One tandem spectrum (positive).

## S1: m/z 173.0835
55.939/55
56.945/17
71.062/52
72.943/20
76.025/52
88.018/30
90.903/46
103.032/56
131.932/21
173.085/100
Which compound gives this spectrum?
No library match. No formula scored well. RT 23.3 min.

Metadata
Source given for the study: vinegar
Mass spectrometer: Agilent 5977B,  TripleTOF5600
Sample: material: commercial vinegar
Study: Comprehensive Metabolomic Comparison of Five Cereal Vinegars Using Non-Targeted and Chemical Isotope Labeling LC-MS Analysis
